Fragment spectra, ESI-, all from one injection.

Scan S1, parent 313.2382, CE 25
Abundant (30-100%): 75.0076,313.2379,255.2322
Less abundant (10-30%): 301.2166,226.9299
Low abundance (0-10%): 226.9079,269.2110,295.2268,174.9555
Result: Ion C18H33O4-, likely [M-H]- of C18H34O4; structure open. Retention time: 5.9 min.

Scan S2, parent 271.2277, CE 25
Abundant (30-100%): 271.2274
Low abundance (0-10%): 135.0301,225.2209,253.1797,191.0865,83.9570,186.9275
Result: The ion is C16H31O3-. A better scan would help confirm this. Retention time: 5.8 min.

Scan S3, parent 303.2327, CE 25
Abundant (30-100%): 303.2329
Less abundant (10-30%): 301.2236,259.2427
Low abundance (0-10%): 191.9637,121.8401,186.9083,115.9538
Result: Best ion formula, uncertain: C20H31O2-. May be an in-source fragment. Retention time: 5.9 min.

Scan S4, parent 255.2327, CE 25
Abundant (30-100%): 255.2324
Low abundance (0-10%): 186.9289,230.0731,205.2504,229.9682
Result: Reads as inorganic or metal-containing ion. A better scan would help confirm this. Estimated probability 0.78. Retention time: 5.8 min.

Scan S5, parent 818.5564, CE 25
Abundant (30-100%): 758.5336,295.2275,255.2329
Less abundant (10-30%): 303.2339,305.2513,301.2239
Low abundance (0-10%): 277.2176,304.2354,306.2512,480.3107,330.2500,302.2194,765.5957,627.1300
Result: Tentatively the lipid PC 34:2;O (C42H80NO9P, [M+HCOO]-). Estimated probability 0.55. Retention time: 5.8 min.
Annotated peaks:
- 255.2329 C16H31O2-
- 277.2176 C18H29O2-
- 295.2275 C18H31O3-
- 758.5336 C41H77NO9P-

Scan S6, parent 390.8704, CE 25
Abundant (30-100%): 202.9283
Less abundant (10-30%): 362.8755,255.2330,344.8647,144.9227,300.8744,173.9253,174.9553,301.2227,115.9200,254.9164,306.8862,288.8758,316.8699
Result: Reads as inorganic or metal-containing ion. Estimated probability 0.80. Retention time: 5.9 min.

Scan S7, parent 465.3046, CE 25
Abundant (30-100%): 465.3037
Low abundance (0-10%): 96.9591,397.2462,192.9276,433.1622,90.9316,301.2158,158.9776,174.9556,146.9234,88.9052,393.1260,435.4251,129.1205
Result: [M-H]- of C27H46O4S; a weak lead is cholesterol sulfate, CC(C)CCCC(C)C1CCC2C3CC=C4CC(OS(=O)(=O)O)CCC4(C)C3CCC12C or something close to it. Retention time: 5.8 min.

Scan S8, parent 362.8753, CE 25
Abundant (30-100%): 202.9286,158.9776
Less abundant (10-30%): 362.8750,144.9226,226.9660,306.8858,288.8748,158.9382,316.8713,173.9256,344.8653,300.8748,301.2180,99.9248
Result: Reads as inorganic or metal-containing ion. Estimated probability 0.80. Retention time: 5.8 min.

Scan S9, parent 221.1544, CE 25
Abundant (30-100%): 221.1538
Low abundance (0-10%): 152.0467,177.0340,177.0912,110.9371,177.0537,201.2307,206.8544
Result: The ion is C14H21O2-. May be an in-source fragment. Retention time: 5.8 min.

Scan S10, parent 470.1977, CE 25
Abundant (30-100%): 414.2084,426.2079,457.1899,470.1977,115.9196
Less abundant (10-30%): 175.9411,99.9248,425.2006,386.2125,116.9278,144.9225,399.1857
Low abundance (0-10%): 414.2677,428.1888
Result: Best ion formula, uncertain: C29H28NO5-. Retention time: 5.9 min.

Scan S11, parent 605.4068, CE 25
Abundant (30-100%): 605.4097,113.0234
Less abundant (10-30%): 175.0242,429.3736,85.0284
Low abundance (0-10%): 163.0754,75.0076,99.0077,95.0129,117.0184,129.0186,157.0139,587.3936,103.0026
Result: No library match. Formula: undetermined. Precursor loses C6H8O6 to 429.3736. Retention time: 5.9 min.

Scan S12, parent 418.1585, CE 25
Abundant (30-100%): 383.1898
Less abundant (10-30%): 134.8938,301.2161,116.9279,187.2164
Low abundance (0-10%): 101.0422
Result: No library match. Ranked ion formulas (unconfirmed): C26H25ClNO2-, score 0.14. Retention time: 5.9 min.

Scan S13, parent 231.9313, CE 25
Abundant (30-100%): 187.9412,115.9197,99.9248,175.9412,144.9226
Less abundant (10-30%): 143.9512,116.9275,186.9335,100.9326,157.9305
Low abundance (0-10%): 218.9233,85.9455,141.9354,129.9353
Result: Reads as inorganic or metal-containing ion. Estimated probability 0.80. Retention time: 5.9 min.

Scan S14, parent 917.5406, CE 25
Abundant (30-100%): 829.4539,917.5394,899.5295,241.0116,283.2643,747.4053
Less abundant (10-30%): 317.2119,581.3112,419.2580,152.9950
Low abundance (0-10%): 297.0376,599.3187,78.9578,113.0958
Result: The ion is C47H82O15P-. Likely class: Glycerophospholipids. Estimated probability 0.99. Retention time: 5.9 min.
Annotated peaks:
- 152.9950 C3H6O5P-
- 241.0116 C6H10O8P-
- 283.2643 C18H35O2-
- 297.0376 C9H14O9P-
- 317.2119 C20H29O3-
- 419.2580 C28H35O3-
- 599.3187 C27H52O12P-
- 899.5295 C47H80O14P-
- 917.5394 C47H82O15P- precursor

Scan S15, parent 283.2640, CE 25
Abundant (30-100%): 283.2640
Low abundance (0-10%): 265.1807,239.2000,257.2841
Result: Best ion formula, uncertain: C18H35O2-. A better scan would help confirm this. Retention time: 5.8 min.

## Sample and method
Source: Mus musculus
MS platform: Thermo Q Exactive Plus Orbitrap
Preparation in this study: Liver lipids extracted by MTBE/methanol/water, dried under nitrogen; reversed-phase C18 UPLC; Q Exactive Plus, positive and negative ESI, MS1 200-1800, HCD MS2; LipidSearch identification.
Time: 3 h NAC
Method: negative mode, reversed phase C18
Treatment: 24 h fasting then N-acetylcysteine
Genotype: wild type
Material: liver
Study: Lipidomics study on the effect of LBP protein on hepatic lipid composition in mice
